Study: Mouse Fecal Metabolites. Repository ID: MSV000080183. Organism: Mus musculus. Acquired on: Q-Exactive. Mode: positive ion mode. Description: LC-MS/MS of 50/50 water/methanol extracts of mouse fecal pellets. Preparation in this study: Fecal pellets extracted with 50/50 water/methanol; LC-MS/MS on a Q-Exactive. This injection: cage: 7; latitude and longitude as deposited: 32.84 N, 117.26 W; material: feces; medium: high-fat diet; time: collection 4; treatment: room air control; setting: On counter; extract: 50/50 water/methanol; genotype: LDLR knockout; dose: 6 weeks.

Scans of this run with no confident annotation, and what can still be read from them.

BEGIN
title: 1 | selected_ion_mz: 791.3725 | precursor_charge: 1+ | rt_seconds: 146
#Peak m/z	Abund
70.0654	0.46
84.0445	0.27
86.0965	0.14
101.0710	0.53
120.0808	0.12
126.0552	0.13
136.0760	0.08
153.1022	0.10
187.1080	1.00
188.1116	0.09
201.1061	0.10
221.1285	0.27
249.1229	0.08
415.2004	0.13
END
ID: Small ions: 136.0760 C8H10NO+, 126.0552 C6H8NO2+, 120.0808 C8H10N+, 101.0710 C4H9N2O+, 86.0965 C5H12N+, 84.0445 C4H6NO+, 70.0654 C4H8N+. No formula scored well. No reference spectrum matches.

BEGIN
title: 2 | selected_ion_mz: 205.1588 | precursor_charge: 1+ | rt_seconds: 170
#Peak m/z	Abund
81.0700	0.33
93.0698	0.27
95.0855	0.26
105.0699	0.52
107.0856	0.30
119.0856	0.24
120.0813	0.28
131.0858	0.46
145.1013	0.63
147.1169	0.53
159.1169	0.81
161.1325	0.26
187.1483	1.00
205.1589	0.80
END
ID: Mass differences fit H2O to 187.1483, C2H6O to 159.1169. Small ions: 161.1325 C12H17+, 159.1169 C12H15+, 147.1169 C11H15+, 145.1013 C11H13+, 131.0858 C10H11+, 119.0856 C9H11+, 107.0856 C8H11+, 105.0699 C8H9+, 95.0855 C7H11+, 93.0698 C7H9+, 81.0700 C6H9+. No formula scored well. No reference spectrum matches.

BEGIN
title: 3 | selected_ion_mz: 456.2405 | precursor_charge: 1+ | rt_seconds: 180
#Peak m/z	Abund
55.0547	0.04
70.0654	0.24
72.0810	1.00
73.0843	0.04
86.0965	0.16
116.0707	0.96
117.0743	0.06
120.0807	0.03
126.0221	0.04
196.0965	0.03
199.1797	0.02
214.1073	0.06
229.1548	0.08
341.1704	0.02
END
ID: Small ions: 116.0707 C5H10NO2+, 86.0965 C5H12N+, 72.0810 C4H10N+, 70.0654 C4H8N+. No formula scored well. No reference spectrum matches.

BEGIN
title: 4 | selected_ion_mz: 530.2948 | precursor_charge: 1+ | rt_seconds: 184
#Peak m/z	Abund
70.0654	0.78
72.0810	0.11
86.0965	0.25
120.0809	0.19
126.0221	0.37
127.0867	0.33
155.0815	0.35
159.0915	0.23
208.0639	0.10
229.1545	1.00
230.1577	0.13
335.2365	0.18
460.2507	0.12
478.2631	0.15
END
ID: Small ions: 159.0915 C10H11N2+, 127.0867 C6H11N2O+, 120.0809 C8H10N+, 86.0965 C5H12N+, 72.0810 C4H10N+, 70.0654 C4H8N+. No formula scored well. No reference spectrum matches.

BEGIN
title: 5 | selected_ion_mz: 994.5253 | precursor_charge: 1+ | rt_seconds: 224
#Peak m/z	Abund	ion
159.1168	0.03
213.1639	0.04
235.1691	0.03
241.1950	0.03
319.2414	0.03
337.2520	0.05	C24H33O+
355.2630	1.00	C24H35O2+
356.2664	0.26
373.2736	0.85	C24H37O3+
374.2770	0.23
391.2841	0.05	C24H39O4+
408.3108	0.14	C24H42NO4+
409.3146	0.04
426.3211	0.03
END
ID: Tentative composition C48H84NO16S2+. This ion alone may not settle the call.
